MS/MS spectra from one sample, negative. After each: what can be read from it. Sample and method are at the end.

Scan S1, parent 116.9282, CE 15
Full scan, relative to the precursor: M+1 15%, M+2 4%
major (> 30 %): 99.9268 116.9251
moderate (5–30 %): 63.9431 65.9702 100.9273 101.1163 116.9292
Likely inorganic or metal-containing ion. This scan alone may not settle the call. Estimated probability 0.78. It comes off at 9.9 min.

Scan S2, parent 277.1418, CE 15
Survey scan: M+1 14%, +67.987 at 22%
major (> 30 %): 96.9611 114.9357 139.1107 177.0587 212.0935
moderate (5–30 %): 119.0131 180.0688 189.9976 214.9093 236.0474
The ion is C16H21O4-. This scan alone may not settle the call. Some main peaks are unassigned, so the spectrum may be mixed. It comes off at 8.5 min.

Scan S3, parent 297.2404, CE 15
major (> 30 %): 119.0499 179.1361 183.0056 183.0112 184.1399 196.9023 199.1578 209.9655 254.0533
Ion formula probably C18H33O3-. This scan alone may not settle the call. Some main peaks are unassigned, so the spectrum may be mixed. The spectrum may be mixed. It comes off at 8.8 min.

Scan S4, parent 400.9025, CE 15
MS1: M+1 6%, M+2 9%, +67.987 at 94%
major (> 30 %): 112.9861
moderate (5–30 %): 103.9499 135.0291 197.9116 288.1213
Likely inorganic or metal-containing ion. This scan alone may not settle the call. Estimated probability 0.78. It comes off at 12.6 min.

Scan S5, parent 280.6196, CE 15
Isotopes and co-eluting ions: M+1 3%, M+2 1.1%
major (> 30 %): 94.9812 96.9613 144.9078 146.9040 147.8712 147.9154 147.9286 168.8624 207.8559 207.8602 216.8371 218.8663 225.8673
Likely multiply charged ion. This ion alone may not settle the call. Estimated probability 0.90. It comes off at 13.7 min.

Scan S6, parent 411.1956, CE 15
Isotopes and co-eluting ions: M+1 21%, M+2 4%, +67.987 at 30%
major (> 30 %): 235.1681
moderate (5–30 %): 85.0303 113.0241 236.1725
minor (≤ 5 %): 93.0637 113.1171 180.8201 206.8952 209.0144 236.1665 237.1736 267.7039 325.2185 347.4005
Ranked ion formulas (unconfirmed): C20H31N2O5S-, score 0.20. It comes off at 8.0 min.

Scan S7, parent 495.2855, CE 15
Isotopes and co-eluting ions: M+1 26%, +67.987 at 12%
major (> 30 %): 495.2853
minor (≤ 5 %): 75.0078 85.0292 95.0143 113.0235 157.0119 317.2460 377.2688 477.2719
No annotation. It comes off at 7.3 min.

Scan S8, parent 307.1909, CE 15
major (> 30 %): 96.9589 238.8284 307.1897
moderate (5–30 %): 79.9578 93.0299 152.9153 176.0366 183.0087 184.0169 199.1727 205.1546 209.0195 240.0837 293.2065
Ion formula probably C18H27O4-. This scan alone may not settle the call. Some main peaks are unassigned, so the spectrum may be mixed. The spectrum may be mixed. It comes off at 9.4 min.

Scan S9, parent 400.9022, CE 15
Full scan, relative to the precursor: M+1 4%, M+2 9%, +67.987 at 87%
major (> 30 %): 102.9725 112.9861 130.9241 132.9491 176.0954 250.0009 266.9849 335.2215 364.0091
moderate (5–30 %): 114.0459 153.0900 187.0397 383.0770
Likely inorganic or metal-containing ion. This scan alone may not settle the call. Estimated probability 0.78. It comes off at 11.7 min.

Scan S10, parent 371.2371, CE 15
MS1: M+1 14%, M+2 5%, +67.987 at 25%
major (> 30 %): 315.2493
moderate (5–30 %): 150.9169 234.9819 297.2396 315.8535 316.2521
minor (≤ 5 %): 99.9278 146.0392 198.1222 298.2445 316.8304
Ranked ion formulas (unconfirmed): C19H35N2O3S-, score 0.11. It comes off at 8.8 min.

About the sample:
Instrument: Waters SYNAPT G2-S
